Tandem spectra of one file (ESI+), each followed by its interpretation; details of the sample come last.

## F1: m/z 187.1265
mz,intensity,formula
83.086,23,C6H11+
88.022,100,C3H6NS+ loss of C6H13N
117.959,4,
122.965,24,
139.131,4,
154.954,5,
187.127,44,precursor
What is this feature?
[M+H]+ of C9H18N2S; best candidate, uncertain: 3-cyclohexyl-1,1-dimethylthiourea, CN(C)C(=S)NC1CCCCC1. tR 518 s.
Possible structures for C9H18N2S [M+H]+ (probability): 3-cyclohexyl-1,1-dimethylthiourea, CN(C)C(=S)NC1CCCCC1, p=62%; something else, p=38%

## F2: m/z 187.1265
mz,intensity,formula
51.920,3,
74.097,7,C4H12N+
83.086,20,C6H11+
88.022,100,C3H6NS+ loss of C6H13N
122.965,23,
187.127,35,precursor
Annotation?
[M+H]+ of C9H18N2S; best candidate, uncertain: 3-cyclohexyl-1,1-dimethylthiourea, CN(C)C(=S)NC1CCCCC1. tR 548 s.
Possible structures for C9H18N2S [M+H]+ (probability): 3-cyclohexyl-1,1-dimethylthiourea, CN(C)C(=S)NC1CCCCC1, p=62%; something else, p=38%

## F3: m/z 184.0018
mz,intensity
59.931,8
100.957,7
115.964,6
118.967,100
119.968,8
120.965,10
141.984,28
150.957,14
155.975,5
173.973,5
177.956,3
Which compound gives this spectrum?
Reads as inorganic or metal-containing ion. tR 545 s.

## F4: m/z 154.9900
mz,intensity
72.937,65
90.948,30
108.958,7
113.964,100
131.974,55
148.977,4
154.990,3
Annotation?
Reads as inorganic or metal-containing ion. tR 546 s.

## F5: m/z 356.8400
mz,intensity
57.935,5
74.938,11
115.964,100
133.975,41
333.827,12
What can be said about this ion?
Reads as inorganic or metal-containing ion. tR 515 s.

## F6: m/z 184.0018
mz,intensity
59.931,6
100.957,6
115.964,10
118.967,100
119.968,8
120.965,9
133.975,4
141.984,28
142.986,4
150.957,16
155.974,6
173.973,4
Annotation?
Reads as inorganic or metal-containing ion. tR 514 s.

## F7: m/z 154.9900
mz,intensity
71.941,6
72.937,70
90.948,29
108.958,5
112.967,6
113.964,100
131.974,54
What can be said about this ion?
Reads as inorganic or metal-containing ion. tR 516 s.

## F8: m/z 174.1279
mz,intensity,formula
57.070,1,C4H9+
92.904,1,
106.065,1,
118.065,4,C8H8N+ loss of C4H8
118.968,5,
131.073,1,
132.081,24,C9H10N+ loss of C3H6
133.931,5,
144.081,3,C10H10N+ loss of C2H6
145.089,6,C10H11N+•
146.097,1,C10H12N+ loss of C2H4
151.941,12,
158.097,1,C11H12N+ loss of CH4
159.105,6,C11H13N+•
174.128,100,precursor
Best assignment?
Likely 2,2,4-Trimethyl-1,2-dihydroquinoline, CC1=CC(C)(C)Nc2ccccc21 or a close isomer (C12H15N, [M+H]+). Likely class: Quinolines and derivatives. tR 509 s.
Possible structures for C12H15N [M+H]+ (probability): 2,2,4-Trimethyl-1,2-dihydroquinoline, CC1=CC(C)(C)Nc2ccccc21, p=42%; something else, p=58%

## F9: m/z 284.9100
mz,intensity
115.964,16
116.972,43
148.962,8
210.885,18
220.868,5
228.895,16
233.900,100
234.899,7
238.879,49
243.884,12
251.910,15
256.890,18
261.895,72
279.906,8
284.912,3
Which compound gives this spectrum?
Reads as inorganic or metal-containing ion. tR 505 s.

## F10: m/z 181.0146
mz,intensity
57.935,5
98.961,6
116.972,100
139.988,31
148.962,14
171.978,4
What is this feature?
Reads as inorganic or metal-containing ion. tR 528 s.

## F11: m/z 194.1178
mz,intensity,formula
58.066,21,C3H8N+
107.049,3,
135.044,67,C8H7O2+ loss of C3H9N
136.048,2,
194.118,100,precursor
Annotation?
[M]+ of C11H16NO2; best candidate, uncertain: (4-carboxyphenyl)methyl-trimethylazanium, C[N+](C)(C)Cc1ccc(C(=O)O)cc1. tR 529 s.
Possible structures for C11H16NO2 [M]+ (probability): (4-carboxyphenyl)methyl-trimethylazanium, C[N+](C)(C)Cc1ccc(C(=O)O)cc1, p=58%; (3-carboxyphenyl)methyl-trimethylazanium, C[N+](C)(C)Cc1cccc(C(=O)O)c1, p=6%; something else, p=36%

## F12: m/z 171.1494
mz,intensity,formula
55.055,6,C4H7+
72.045,71,C3H6NO+ loss of C6H13N
83.086,19,C6H11+ loss of C3H8N2O
89.071,93,C3H9N2O+ loss of C6H10
92.050,6,C6H6N+ loss of C3H13NO
93.057,4,
116.972,17,
121.957,7,
139.988,4,
171.149,100,precursor
What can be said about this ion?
[M+H]+ of C9H18N2O; best candidate, uncertain: 3-Cyclohexyl-1,1-dimethylurea, CN(C)C(=O)NC1CCCCC1. tR 512 s.
Possible structures for C9H18N2O [M+H]+ (probability): 3-Cyclohexyl-1,1-dimethylurea, CN(C)C(=O)NC1CCCCC1, p=58%; something else, p=42%

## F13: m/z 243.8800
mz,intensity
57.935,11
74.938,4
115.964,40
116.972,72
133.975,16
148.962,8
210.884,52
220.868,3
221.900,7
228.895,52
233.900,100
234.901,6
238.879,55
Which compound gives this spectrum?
Reads as inorganic or metal-containing ion. tR 535 s.

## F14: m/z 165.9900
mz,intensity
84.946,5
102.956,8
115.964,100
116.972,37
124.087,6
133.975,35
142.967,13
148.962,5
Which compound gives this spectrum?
Reads as inorganic or metal-containing ion. tR 530 s.

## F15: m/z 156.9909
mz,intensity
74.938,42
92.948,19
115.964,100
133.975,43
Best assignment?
Reads as inorganic or metal-containing ion. tR 511 s.

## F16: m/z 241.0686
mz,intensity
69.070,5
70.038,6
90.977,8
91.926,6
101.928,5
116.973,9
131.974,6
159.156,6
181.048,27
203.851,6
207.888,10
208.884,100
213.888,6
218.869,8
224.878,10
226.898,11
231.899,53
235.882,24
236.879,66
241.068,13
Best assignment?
Reads as inorganic or metal-containing ion. tR 519 s.

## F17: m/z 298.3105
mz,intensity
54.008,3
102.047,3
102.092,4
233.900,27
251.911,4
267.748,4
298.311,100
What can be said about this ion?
The ion is C19H40NO+. This scan alone may not settle the call. tR 508 s.

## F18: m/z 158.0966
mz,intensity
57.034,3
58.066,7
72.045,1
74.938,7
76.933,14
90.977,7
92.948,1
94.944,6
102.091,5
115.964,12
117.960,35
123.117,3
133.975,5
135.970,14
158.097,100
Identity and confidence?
Reads as inorganic or metal-containing ion. tR 537 s.

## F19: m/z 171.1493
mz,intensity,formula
55.055,6,C4H7+
72.045,69,C3H6NO+ loss of C6H13N
83.086,18,C6H11+ loss of C3H8N2O
89.071,97,C3H9N2O+ loss of C6H10
92.049,10,C6H6N+ loss of C3H13NO
93.058,6,
116.972,14,
121.957,5,
171.149,100,precursor
Identity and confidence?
[M+H]+ of C9H18N2O; best candidate, uncertain: 3-Cyclohexyl-1,1-dimethylurea, CN(C)C(=O)NC1CCCCC1. tR 542 s.
Possible structures for C9H18N2O [M+H]+ (probability): 3-Cyclohexyl-1,1-dimethylurea, CN(C)C(=O)NC1CCCCC1, p=58%; something else, p=42%

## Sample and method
Species: Mus musculus
Acquired on: Q Exactive
Extract: methanol-water (1:1)
Method: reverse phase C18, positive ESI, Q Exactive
Material: liver
Dataset: ABX 3D Mouse Plates 1-16
MassIVE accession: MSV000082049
